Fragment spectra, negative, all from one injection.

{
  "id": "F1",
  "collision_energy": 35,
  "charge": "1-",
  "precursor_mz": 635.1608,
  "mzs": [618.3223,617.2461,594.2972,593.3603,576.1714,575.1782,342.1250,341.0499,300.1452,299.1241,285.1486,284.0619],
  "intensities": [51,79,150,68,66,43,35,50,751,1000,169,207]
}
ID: Tentative composition C29H31O16-. This scan alone may not settle the call. Some main peaks are unassigned, so the spectrum may be mixed. tR 3196 s.

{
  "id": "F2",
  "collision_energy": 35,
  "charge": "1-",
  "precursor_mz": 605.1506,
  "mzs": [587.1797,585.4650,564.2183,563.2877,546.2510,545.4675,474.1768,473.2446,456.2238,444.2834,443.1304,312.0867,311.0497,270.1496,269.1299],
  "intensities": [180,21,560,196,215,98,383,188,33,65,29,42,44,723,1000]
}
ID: Tentative composition C28H29O15-. This ion alone may not settle the call. Some main peaks are unassigned, so the spectrum may be mixed. tR 3127 s.

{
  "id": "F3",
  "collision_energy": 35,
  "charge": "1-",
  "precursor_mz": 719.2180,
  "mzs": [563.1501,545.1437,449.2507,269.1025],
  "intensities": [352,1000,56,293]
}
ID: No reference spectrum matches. Formula candidates: C28H40N4O16P-, score 0.27. tR 3147 s.

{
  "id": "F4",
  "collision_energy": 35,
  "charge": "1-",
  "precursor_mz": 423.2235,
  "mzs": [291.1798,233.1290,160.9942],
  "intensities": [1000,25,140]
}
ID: Composition C19H35O10-; not identified further. This scan alone may not settle the call. tR 3141 s.

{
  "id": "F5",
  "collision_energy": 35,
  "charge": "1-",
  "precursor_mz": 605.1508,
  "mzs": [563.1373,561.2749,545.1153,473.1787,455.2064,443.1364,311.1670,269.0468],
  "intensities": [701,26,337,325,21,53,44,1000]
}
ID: Tentative composition C28H29O15-. tR 3195 s.

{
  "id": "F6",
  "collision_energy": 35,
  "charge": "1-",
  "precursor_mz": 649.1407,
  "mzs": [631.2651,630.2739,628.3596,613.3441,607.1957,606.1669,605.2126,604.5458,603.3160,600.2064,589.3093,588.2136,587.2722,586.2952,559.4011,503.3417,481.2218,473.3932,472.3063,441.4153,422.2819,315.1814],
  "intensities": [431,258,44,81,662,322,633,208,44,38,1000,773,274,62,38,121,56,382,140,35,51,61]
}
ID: Tentative composition C29H29O17-. Some main peaks are unassigned, so the spectrum may be mixed. tR 3126 s.

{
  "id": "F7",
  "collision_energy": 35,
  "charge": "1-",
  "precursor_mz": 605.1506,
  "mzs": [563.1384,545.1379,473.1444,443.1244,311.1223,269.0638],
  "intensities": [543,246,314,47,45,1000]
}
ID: Tentative composition C28H29O15-. This scan alone may not settle the call. Some main peaks are unassigned, so the spectrum may be mixed. tR 3126 s.

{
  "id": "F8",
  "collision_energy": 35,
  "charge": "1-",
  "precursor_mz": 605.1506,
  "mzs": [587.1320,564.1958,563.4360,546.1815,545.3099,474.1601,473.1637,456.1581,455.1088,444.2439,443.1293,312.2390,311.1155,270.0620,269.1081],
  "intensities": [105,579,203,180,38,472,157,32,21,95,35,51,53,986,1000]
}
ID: Tentative composition C28H29O15-. This ion alone may not settle the call. Some main peaks are unassigned, so the spectrum may be mixed. tR 3131 s.

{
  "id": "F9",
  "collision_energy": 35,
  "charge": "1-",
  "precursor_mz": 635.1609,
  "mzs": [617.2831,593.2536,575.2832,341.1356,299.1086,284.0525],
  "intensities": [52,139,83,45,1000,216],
  "ann": ["","","","","C21H15O2-",""]
}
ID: Tentative composition C29H31O16-. This scan alone may not settle the call. Estimated probability 0.79. tR 3191 s.

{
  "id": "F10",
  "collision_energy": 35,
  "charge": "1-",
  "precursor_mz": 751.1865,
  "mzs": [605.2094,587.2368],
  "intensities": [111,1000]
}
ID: Composition C37H35O17-; not identified further. This scan alone may not settle the call. Some main peaks are unassigned, so the spectrum may be mixed. tR 3188 s.

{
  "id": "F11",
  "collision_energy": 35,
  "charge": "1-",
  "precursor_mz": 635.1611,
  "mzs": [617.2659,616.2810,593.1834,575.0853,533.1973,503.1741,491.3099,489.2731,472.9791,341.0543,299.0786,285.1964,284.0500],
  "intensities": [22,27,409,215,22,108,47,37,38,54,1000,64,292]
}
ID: Tentative composition C29H31O16-. This scan alone may not settle the call. tR 3177 s.

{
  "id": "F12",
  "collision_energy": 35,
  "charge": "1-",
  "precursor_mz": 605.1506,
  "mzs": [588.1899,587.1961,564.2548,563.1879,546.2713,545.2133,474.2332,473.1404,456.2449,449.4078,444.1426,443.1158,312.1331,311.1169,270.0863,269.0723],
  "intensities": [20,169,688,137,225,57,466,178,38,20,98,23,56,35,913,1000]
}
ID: Tentative composition C28H29O15-. This scan alone may not settle the call. Some main peaks are unassigned, so the spectrum may be mixed. tR 3129 s.

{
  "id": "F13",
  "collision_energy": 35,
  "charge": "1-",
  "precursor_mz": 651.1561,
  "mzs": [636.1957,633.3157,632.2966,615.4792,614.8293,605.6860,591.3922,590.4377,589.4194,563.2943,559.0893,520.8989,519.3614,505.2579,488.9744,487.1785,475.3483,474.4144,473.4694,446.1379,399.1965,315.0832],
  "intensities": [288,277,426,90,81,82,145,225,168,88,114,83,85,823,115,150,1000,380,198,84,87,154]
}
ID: Tentative composition C29H31O17-. Some main peaks are unassigned, so the spectrum may be mixed. tR 3134 s.

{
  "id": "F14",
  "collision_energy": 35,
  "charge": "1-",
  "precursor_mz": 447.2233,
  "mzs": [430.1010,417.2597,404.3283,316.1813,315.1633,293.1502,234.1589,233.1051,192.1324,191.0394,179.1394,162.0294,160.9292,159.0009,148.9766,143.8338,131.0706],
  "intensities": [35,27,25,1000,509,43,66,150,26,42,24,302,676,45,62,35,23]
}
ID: Tentative composition C21H35O10-. This ion alone may not settle the call. Some main peaks are unassigned, so the spectrum may be mixed. tR 3127 s.

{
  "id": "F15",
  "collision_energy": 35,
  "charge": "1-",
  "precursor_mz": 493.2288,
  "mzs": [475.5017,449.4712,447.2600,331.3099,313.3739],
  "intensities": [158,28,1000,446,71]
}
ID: Tentative composition C22H37O12-. This scan alone may not settle the call. Some main peaks are unassigned, so the spectrum may be mixed. tR 3154 s.

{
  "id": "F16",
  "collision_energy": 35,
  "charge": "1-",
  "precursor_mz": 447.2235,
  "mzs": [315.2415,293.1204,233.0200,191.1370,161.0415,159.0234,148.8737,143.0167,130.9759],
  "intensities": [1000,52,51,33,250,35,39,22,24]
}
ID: Tentative composition C21H35O10-. This ion alone may not settle the call. Some main peaks are unassigned, so the spectrum may be mixed. tR 3153 s.

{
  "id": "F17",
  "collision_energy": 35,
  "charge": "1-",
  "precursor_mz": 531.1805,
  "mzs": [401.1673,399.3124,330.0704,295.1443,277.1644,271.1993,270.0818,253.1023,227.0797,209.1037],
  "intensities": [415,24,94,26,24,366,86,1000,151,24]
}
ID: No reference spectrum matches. Formula: undetermined. tR 3184 s.

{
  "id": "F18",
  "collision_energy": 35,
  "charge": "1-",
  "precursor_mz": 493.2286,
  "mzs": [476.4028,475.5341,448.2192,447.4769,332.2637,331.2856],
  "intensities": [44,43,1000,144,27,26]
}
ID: Tentative composition C22H37O12-. This scan alone may not settle the call. Some main peaks are unassigned, so the spectrum may be mixed. tR 3124 s.

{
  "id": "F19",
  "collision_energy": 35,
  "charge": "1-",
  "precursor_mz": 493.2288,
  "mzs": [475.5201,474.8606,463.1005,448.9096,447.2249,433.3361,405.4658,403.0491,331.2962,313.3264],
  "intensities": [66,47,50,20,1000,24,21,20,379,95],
  "ann": ["","","","","C21H35O10- (CH2O2 lost)","","","","",""]
}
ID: Tentative composition C22H37O12-. Estimated probability 0.81. tR 3157 s.

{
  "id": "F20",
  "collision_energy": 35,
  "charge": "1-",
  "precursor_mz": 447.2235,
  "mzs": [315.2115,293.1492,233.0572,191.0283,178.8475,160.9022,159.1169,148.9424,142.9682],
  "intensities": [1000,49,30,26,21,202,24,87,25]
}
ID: Tentative composition C21H35O10-. This ion alone may not settle the call. Some main peaks are unassigned, so the spectrum may be mixed. tR 3156 s.

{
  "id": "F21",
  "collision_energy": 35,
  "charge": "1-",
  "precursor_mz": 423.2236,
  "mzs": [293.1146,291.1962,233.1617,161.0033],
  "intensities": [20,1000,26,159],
  "ann": ["","C18H27O3- (CH8O7 lost)","",""]
}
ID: Composition C19H35O10-; not identified further. This scan alone may not settle the call. Estimated probability 0.95. tR 3139 s.
Structure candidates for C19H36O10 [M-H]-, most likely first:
CCCCCCCCOC1OC(COC2OCC(O)C(O)C2O)C(O)C(O)C1O, p=0.09
CCCCCCCCOC1OC(CO)C(O)C(O)C1OC1OCC(O)C(O)C1O, p=0.04
other, p=0.87

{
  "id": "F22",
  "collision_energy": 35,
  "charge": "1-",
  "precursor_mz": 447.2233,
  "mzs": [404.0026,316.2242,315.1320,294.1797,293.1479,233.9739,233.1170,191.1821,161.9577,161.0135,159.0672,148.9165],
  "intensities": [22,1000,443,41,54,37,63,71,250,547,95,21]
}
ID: Tentative composition C21H35O10-. This ion alone may not settle the call. tR 3124 s.

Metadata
Listed for the study as a whole: Petroselinum crispum, blank sample
MS platform: LTQ-FT (Thermo Fisher Scientific)
Run details: treatment: greenhouse grown; organism: Petroselinum crispum; cultivar: Paramount; tissue: shoot
Dataset: LC-MS analysis of parsley
